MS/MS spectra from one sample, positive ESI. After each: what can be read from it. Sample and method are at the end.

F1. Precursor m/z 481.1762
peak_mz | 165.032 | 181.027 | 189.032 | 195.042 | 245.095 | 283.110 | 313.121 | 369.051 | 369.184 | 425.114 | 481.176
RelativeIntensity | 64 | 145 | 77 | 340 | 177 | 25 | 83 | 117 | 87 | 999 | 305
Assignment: Precursor loses C4H8 to 425.114. Candidate ion formulas, none certain: C20H35O9P2+ (100% of fragment height); C25H31NaO6P+ (100% of fragment height). RT 316 s.

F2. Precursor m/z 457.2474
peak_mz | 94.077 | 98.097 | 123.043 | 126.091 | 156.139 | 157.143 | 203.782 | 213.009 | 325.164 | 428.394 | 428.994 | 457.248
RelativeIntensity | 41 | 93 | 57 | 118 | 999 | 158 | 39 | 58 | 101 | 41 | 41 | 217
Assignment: Fragments with one fitting formula: 156.139 C9H18NO+, 126.091 C7H12NO+, 98.097 C6H12N+. RT 316 s.

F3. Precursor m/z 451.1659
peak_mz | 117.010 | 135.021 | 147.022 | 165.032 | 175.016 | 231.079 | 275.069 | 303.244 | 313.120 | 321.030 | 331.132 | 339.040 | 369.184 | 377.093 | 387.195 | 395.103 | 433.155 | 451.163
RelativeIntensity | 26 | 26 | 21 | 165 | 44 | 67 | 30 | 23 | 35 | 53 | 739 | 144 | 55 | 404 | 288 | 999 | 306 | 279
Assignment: Precursor loses H2O to 433.155, C4H8 to 395.103. Candidate ion formulas, none certain: C19H33O8P2+ (95% of fragment height). The first would be C19H32O8P2 as [M+H]+. Under C19H33O8P2+: fragment formulas: 433.155 C19H31O7P2+, 395.103 C15H25O8P2+, 377.093 C15H23O7P2+, 369.184 C19H30O5P+, 339.040 C11H17O8P2+, 321.030 C11H15O7P2+, 231.079 C10H16O4P+, 175.016 C6H8O4P+, 165.032 C5H10O4P+. RT 319 s.

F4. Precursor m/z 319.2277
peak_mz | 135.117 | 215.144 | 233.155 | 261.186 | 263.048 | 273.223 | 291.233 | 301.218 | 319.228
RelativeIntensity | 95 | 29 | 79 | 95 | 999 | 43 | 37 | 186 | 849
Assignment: Ion formula C20H31O3+; adduct and structure open. RT 320 s.

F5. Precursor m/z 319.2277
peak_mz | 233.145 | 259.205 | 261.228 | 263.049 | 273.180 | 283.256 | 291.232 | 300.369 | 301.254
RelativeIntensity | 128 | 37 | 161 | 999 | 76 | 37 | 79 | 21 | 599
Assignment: Ion formula C20H31O3+; adduct and structure open. This scan alone may not settle the call. Some main peaks are unassigned, so the spectrum may be mixed. RT 320 s.

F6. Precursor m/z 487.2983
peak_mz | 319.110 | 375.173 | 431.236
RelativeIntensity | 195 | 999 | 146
assignment | C17H20O4P+ (loss of C12H24) | C21H28O4P+ (loss of C8H16) | C25H36O4P+ (loss of C4H8)
Assignment: Tentatively CC(C)(C)c1cc2c(c(C(C)(C)C)c1)OP(=O)(O)Oc1c(cc(C(C)(C)C)cc1C(C)(C)C)C2 (C29H43O4P, [M+H]+). Confidence 0.54. RT 322 s.
Possible structures for C29H43O4P [M+H]+ (probability): CC(C)(C)c1cc2c(c(C(C)(C)C)c1)OP(=O)(O)Oc1c(cc(C(C)(C)C)cc1C(C)(C)C)C2: 0.54; CC(C)(C)c1ccc2c(C(C)(C)C)c1Cc1c(C(C)(C)C)ccc(c1C(C)(C)C)OP(=O)(O)O2: 0.04; COP1(=O)Oc2c(cc(C(C)(C)C)cc2C(C)(C)C)-c2cc(C(C)(C)C)cc(C(C)(C)C)c2O1: 0.04; CC(C)(C)c1cc2c(c(C(C)(C)C)c1)Cc1c(cc(C(C)(C)C)cc1C(C)(C)C)OP(=O)(O)O2: 0.04; not listed: 0.34

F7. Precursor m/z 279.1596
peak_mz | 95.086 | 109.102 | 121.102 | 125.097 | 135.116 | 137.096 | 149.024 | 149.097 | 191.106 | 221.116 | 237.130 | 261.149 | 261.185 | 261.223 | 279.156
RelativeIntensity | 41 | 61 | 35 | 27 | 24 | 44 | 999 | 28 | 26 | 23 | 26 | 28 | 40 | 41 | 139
assignment | C7H11+ (loss of C9H12O4) | C8H13+ (loss of C8H10O4) | - | - | - | C9H13O+ (loss of C7H10O3) | C8H5O3+ (loss of C8H18O) | - | - | - | - | - | - | - | -
Assignment: [M+H]+ of C16H22O4; a weak lead is Dibutyl phthalate, CCCCOC(=O)c1ccccc1C(=O)OCCCC or something close to it. Likely class: Benzene and substituted derivatives. Confidence 0.50. RT 323 s.
Possible structures for C16H22O4 [M+H]+ (probability): Dibutyl phthalate, CCCCOC(=O)c1ccccc1C(=O)OCCCC: 0.50; Diisobutyl phthalate, CC(C)COC(=O)c1ccccc1C(=O)OCC(C)C: 0.07; MEHP, CCCCC(CC)COC(=O)c1ccccc1C(=O)O: 0.05; not listed: 0.38

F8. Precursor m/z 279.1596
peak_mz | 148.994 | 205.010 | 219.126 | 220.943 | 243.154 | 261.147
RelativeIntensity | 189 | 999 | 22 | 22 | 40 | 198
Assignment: Ion formula C16H23O4+; adduct and structure open. This scan alone may not settle the call. Some main peaks are unassigned, so the spectrum may be mixed. RT 323 s.

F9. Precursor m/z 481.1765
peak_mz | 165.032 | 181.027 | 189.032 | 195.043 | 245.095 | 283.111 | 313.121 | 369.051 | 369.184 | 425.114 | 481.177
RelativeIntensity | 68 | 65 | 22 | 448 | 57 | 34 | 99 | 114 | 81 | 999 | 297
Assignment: Precursor loses C4H8 to 425.114. Candidate ion formulas, none certain: C20H35O9P2+ (100% of fragment height); C25H31NaO6P+ (100% of fragment height). RT 326 s.

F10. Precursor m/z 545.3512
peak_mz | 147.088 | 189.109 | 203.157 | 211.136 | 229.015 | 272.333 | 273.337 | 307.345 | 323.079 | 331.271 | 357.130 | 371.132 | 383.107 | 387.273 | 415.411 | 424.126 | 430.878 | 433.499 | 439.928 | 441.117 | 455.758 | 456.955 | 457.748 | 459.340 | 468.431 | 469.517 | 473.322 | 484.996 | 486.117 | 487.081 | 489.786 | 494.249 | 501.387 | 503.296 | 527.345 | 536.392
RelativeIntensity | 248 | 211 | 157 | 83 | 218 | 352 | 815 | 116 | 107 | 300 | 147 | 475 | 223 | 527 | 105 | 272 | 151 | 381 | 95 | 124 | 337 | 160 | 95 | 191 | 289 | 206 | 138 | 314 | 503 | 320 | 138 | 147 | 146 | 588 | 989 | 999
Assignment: Ion formula probably C31H50N2O4P+. Another ion of the same compound would help confirm this. Some main peaks are unassigned, so the spectrum may be mixed. RT 329 s.

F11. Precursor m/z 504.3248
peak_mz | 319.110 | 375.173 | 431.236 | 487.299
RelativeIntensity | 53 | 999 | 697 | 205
assignment | C17H20O4P+ (loss of C12H27N) | C21H28O4P+ (loss of C8H19N) | C25H36O4P+ (loss of C4H11N) | C29H44O4P+ (loss of NH3)
Assignment: Ion formula probably C29H47NO4P+. Confidence 0.59. RT 332 s.
Possible structures for C29H43O4P [M+NH4]+ (probability): CC(C)(C)c1cc2c(c(C(C)(C)C)c1)OP(=O)(O)Oc1c(cc(C(C)(C)C)cc1C(C)(C)C)C2: 0.47; not listed: 0.53

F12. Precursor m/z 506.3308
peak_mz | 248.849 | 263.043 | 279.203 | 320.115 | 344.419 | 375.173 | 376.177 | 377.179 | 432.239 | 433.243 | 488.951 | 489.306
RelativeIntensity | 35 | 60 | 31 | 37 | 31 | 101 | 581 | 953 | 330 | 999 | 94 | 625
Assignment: Ion formula probably C29H47NO4P+. The selected precursor is its M+2 isotope peak. RT 336 s.

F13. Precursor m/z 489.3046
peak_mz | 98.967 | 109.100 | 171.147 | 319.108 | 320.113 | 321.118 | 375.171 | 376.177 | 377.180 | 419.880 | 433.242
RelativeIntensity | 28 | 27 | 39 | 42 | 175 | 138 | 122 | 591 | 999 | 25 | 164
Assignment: Ion formula probably C29H44O4P+. The selected precursor is its M+2 isotope peak. RT 336 s.

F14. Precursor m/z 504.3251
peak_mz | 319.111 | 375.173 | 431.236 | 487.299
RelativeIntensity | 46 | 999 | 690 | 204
assignment | C17H20O4P+ (loss of C12H27N) | C21H28O4P+ (loss of C8H19N) | C25H36O4P+ (loss of C4H11N) | C29H44O4P+ (loss of NH3)
Assignment: Ion formula probably C29H47NO4P+. Confidence 0.59. RT 344 s.
Possible structures for C29H43O4P [M+NH4]+ (probability): CC(C)(C)c1cc2c(c(C(C)(C)C)c1)OP(=O)(O)Oc1c(cc(C(C)(C)C)cc1C(C)(C)C)C2: 0.47; not listed: 0.53

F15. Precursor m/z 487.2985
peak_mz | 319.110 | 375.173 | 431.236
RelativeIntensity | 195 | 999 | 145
assignment | C17H20O4P+ (loss of C12H24) | C21H28O4P+ (loss of C8H16) | C25H36O4P+ (loss of C4H8)
Assignment: Tentatively CC(C)(C)c1cc2c(c(C(C)(C)C)c1)OP(=O)(O)Oc1c(cc(C(C)(C)C)cc1C(C)(C)C)C2 (C29H43O4P, [M+H]+). Likely class: Organic phosphoric acids and derivatives. Confidence 0.54. RT 344 s.
Possible structures for C29H43O4P [M+H]+ (probability): CC(C)(C)c1cc2c(c(C(C)(C)C)c1)OP(=O)(O)Oc1c(cc(C(C)(C)C)cc1C(C)(C)C)C2: 0.54; CC(C)(C)c1ccc2c(C(C)(C)C)c1Cc1c(C(C)(C)C)ccc(c1C(C)(C)C)OP(=O)(O)O2: 0.04; COP1(=O)Oc2c(cc(C(C)(C)C)cc2C(C)(C)C)-c2cc(C(C)(C)C)cc(C(C)(C)C)c2O1: 0.04; CC(C)(C)c1cc2c(c(C(C)(C)C)c1)Cc1c(cc(C(C)(C)C)cc1C(C)(C)C)OP(=O)(O)O2: 0.04; not listed: 0.34

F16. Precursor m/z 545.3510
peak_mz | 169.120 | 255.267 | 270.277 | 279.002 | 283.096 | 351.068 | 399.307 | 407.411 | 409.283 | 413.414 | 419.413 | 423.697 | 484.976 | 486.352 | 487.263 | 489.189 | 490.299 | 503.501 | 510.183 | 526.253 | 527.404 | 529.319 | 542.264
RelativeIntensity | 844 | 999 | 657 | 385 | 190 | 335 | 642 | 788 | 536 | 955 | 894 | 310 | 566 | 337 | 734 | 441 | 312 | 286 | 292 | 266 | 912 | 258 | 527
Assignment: Ion formula probably C31H50N2O4P+. Another ion of the same compound would help confirm this. RT 346 s.

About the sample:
MS platform: LTQ Velos ETD
Preparation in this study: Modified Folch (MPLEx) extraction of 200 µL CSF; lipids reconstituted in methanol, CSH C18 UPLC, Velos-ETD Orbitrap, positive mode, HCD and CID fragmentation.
Method: lipidomics LC-MS/MS positive mode
Run type: pooled QC
Dataset: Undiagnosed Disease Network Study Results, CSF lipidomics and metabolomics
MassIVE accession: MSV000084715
